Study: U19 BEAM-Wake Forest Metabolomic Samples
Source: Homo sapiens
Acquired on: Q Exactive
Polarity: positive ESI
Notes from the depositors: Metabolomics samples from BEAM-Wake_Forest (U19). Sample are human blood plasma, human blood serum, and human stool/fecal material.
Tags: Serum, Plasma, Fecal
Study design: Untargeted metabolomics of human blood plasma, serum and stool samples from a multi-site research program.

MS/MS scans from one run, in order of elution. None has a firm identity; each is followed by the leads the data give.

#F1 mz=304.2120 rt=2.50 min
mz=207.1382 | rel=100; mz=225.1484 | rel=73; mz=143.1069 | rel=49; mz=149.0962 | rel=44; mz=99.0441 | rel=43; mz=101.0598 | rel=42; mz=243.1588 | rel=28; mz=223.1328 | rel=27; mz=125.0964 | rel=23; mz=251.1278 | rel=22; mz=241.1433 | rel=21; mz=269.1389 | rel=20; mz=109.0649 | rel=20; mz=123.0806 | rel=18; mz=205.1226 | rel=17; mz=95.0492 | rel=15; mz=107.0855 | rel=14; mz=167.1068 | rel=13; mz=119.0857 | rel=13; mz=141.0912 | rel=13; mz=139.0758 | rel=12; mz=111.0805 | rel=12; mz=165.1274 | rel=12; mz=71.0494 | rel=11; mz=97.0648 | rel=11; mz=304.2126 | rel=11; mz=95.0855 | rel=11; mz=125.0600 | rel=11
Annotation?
Ion formula probably C15H30NO5+. Confidence 0.59.
Assigned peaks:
- m/z 304.2126 precursor
- m/z 243.1588 C13H23O4+ (C2H7NO lost)
- m/z 241.1433 C13H21O4+ (C2H9NO lost)
- m/z 225.1484 C13H21O3+ (C2H9NO2 lost)
- m/z 223.1328 C13H19O3+ (C2H11NO2 lost)
- m/z 207.1382 C13H19O2+ (C2H11NO3 lost)
- m/z 205.1226 C13H17O2+ (C2H13NO3 lost)
- m/z 167.1068 C10H15O2+
- m/z 165.1274 C11H17O+
- m/z 149.0962 C10H13O+
- m/z 143.1069 C8H15O2+
- m/z 141.0912 C8H13O2+
- m/z 139.0758 C8H11O2+
- m/z 125.0964 C8H13O+
- m/z 125.0600 C7H9O2+
- m/z 123.0806 C8H11O+
- m/z 119.0857 C9H11+
- m/z 111.0805 C7H11O+
- m/z 109.0649 C7H9O+
- m/z 107.0855 C8H11+
- m/z 101.0598 C5H9O2+
- m/z 99.0441 C5H7O2+
- m/z 97.0648 C6H9O+
- m/z 95.0855 C7H11+
- m/z 95.0492 C6H7O+
- m/z 71.0494 C4H7O+

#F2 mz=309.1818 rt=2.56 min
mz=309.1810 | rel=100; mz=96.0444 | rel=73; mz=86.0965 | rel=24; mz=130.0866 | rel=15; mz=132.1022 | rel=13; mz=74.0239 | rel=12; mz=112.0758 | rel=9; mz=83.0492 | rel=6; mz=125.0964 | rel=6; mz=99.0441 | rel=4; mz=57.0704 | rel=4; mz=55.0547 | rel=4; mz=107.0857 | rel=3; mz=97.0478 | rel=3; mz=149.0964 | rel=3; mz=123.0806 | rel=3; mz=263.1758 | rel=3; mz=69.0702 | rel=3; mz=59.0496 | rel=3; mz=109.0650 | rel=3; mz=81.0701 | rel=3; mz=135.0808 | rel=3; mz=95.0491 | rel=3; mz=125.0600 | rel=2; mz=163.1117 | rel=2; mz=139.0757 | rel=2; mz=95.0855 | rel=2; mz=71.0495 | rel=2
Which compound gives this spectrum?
Ion formula probably C16H25N2O4+. Likely class: Carboxylic acids and derivatives. A better scan would help confirm this. Confidence 0.67.
Assigned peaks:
- m/z 309.1810 precursor
- m/z 263.1758 C15H23N2O2+ (CH2O2 lost)
- m/z 149.0964 C10H13O+
- m/z 132.1022 C6H14NO2+
- m/z 130.0866 C6H12NO2+
- m/z 125.0964 C8H13O+
- m/z 123.0806 C8H11O+
- m/z 112.0758 C6H10NO+
- m/z 109.0650 C7H9O+
- m/z 107.0857 C8H11+
- m/z 99.0441 C5H7O2+
- m/z 96.0444 C5H6NO+
- m/z 86.0965 C5H12N+
- m/z 83.0492 C5H7O+
- m/z 74.0239 C2H4NO2+
- m/z 69.0702 C5H9+
- m/z 59.0496 C3H7O+
- m/z 57.0704 C4H9+
- m/z 55.0547 C4H7+

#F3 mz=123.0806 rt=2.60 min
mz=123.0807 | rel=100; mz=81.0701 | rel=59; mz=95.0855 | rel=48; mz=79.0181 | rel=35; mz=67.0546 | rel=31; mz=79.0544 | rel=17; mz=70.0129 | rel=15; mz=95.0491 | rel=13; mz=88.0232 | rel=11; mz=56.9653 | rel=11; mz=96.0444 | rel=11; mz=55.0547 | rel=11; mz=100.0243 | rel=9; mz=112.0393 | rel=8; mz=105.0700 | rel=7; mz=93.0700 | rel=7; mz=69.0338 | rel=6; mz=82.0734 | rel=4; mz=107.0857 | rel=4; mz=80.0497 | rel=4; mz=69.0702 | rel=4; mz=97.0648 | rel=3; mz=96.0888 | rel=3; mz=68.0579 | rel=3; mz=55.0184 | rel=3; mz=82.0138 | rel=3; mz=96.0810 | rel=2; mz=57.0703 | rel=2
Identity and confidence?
Ion C8H11O+, likely [M+H]+ of C8H10O; structure open. Confidence 0.85.
Assigned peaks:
- m/z 123.0807 precursor
- m/z 105.0700 C8H9+ (H2O lost)
- m/z 97.0648 C6H9O+ (C2H2 lost)
- m/z 95.0855 C7H11+ (CO lost)
- m/z 95.0491 C6H7O+ (C2H4 lost)
- m/z 93.0700 C7H9+ (CH2O lost)
- m/z 81.0701 C6H9+ (C2H2O lost)
- m/z 79.0544 C6H7+ (C2H4O lost)
- m/z 79.0181 C5H3O+ (C3H8 lost)
- m/z 69.0702 C5H9+ (C3H2O lost)
- m/z 69.0338 C4H5O+ (C4H6 lost)
- m/z 67.0546 C5H7+ (C3H4O lost)
- m/z 55.0547 C4H7+ (C4H4O lost)
- m/z 55.0184 C3H3O+ (C5H8 lost)

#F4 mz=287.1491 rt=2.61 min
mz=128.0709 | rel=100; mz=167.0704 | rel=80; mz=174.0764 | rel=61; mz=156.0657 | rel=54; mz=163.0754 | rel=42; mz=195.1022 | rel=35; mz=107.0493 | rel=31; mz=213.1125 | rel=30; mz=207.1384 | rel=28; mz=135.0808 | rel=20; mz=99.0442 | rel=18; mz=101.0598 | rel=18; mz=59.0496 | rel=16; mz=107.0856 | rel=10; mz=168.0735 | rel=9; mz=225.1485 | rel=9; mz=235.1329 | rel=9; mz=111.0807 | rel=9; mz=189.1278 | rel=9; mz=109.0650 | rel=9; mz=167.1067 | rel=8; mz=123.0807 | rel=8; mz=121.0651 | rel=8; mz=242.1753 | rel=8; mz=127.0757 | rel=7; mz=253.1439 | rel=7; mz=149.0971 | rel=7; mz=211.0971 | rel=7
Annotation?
Ion formula probably C14H23O6+. Confidence 0.59.
Chance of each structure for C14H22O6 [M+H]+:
- 29% COc1cc(CCCO)cc(OC)c1OC(CO)CO
- 71% other
Assigned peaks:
- m/z 225.1485 C13H21O3+ (CH2O3 lost)
- m/z 213.1125 C11H17O4+ (C3H6O2 lost)
- m/z 211.0971 C11H15O4+ (C3H8O2 lost)
- m/z 207.1384 C13H19O2+ (CH4O4 lost)
- m/z 195.1022 C11H15O3+ (C3H8O3 lost)
- m/z 189.1278 C13H17O+ (CH6O5 lost)
- m/z 167.1067 C10H15O2+
- m/z 167.0704 C9H11O3+
- m/z 149.0971 C10H13O+
- m/z 135.0808 C9H11O+
- m/z 127.0757 C7H11O2+
- m/z 123.0807 C8H11O+
- m/z 121.0651 C8H9O+
- m/z 111.0807 C7H11O+
- m/z 109.0650 C7H9O+
- m/z 107.0856 C8H11+
- m/z 107.0493 C7H7O+
- m/z 101.0598 C5H9O2+
- m/z 99.0442 C5H7O2+
- m/z 59.0496 C3H7O+

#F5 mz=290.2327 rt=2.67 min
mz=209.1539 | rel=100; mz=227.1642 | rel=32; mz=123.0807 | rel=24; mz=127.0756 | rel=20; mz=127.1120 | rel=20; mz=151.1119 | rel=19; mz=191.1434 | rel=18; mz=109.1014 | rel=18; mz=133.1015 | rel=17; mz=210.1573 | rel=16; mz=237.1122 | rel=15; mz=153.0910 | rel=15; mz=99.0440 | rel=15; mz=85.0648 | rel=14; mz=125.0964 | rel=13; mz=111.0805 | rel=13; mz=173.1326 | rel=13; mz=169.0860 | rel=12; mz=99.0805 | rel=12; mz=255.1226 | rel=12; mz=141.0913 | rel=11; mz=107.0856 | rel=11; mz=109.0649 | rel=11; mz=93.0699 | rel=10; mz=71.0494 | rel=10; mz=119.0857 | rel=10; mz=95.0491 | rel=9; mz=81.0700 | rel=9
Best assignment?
Ion C15H32NO4+, likely [M+NH4]+ of C15H28O4; structure open. Confidence 0.81.
Assigned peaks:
- m/z 227.1642 C13H23O3+ (C2H9NO lost)
- m/z 209.1539 C13H21O2+ (C2H11NO2 lost)
- m/z 191.1434 C13H19O+ (C2H13NO3 lost)
- m/z 173.1326 C13H17+
- m/z 153.0910 C9H13O2+
- m/z 151.1119 C10H15O+
- m/z 141.0913 C8H13O2+
- m/z 133.1015 C10H13+
- m/z 127.1120 C8H15O+
- m/z 127.0756 C7H11O2+
- m/z 125.0964 C8H13O+
- m/z 123.0807 C8H11O+
- m/z 119.0857 C9H11+
- m/z 111.0805 C7H11O+
- m/z 109.1014 C8H13+
- m/z 109.0649 C7H9O+
- m/z 107.0856 C8H11+
- m/z 99.0805 C6H11O+
- m/z 99.0440 C5H7O2+
- m/z 95.0491 C6H7O+
- m/z 93.0699 C7H9+
- m/z 85.0648 C5H9O+
- m/z 81.0700 C6H9+
- m/z 71.0494 C4H7O+

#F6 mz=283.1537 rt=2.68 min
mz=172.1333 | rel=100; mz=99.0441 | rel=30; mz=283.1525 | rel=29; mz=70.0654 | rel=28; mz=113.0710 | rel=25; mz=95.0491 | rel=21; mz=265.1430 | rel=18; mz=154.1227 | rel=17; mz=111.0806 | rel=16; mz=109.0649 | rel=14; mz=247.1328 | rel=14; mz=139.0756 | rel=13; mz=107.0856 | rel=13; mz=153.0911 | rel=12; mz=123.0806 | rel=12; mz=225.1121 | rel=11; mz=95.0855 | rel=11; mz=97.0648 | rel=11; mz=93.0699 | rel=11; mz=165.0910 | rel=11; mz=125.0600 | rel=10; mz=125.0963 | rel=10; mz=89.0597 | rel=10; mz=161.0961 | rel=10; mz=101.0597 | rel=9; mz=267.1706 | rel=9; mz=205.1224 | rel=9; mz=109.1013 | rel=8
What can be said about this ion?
Neutral losses: H2O to 265.1430, 2 H2O to 247.1328. Fragments with one fitting formula: 172.1333 C9H18NO2+, 154.1227 C9H16NO+, 139.0756 C8H11O2+, 125.0963 C8H13O+, 125.0600 C7H9O2+, 123.0806 C8H11O+, 113.0710 C5H9N2O+, 111.0806 C7H11O+, 109.1013 C8H13+, 109.0649 C7H9O+, 107.0856 C8H11+, 101.0597 C5H9O2+, 99.0441 C5H7O2+, 97.0648 C6H9O+, 95.0855 C7H11+, 95.0491 C6H7O+, 93.0699 C7H9+, 89.0597 C4H9O2+, 70.0654 C4H8N+. Often a marker: 70.0654 (proline immonium); isomers are possible. No confident formula. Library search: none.

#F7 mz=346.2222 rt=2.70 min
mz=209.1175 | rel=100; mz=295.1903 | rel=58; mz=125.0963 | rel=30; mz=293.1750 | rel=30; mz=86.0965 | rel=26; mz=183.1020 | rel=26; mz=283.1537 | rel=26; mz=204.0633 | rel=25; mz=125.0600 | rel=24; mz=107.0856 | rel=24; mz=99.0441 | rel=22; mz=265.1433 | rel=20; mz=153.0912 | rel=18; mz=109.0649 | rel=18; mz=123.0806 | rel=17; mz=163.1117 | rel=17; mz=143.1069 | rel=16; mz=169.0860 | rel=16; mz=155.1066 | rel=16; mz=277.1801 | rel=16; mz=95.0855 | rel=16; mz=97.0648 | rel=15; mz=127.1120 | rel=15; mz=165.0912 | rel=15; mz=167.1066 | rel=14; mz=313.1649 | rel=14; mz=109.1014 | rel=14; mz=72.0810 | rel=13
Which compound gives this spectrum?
Ion formula probably C17H32NO6+. Confidence 0.81.
Assigned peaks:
- m/z 293.1750 C17H25O4+ (2 H2O + NH3 lost)
- m/z 283.1537 C15H23O5+ (C2H9NO lost)
- m/z 265.1433 C15H21O4+ (C2H11NO2 lost)
- m/z 183.1020 C10H15O3+
- m/z 169.0860 C9H13O3+
- m/z 167.1066 C10H15O2+
- m/z 165.0912 C10H13O2+
- m/z 163.1117 C11H15O+
- m/z 155.1066 C9H15O2+
- m/z 153.0912 C9H13O2+
- m/z 143.1069 C8H15O2+
- m/z 127.1120 C8H15O+
- m/z 125.0963 C8H13O+
- m/z 125.0600 C7H9O2+
- m/z 123.0806 C8H11O+
- m/z 109.1014 C8H13+
- m/z 109.0649 C7H9O+
- m/z 107.0856 C8H11+
- m/z 99.0441 C5H7O2+
- m/z 97.0648 C6H9O+
- m/z 95.0855 C7H11+

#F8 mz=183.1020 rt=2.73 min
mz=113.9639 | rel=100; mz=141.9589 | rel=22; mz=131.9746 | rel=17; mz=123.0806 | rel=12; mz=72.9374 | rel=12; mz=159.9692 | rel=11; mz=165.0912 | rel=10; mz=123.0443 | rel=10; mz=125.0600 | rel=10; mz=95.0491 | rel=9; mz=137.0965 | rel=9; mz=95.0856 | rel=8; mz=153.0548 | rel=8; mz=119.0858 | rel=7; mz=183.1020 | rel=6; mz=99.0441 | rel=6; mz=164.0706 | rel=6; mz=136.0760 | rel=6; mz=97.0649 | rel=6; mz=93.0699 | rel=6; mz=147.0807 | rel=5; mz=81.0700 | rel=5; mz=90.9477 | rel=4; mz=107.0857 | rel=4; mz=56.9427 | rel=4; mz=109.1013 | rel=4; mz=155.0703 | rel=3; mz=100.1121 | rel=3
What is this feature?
Ion C10H15O3+, likely [M+H]+ of C10H14O3; structure open. Some main peaks are unassigned, so the spectrum may be mixed.
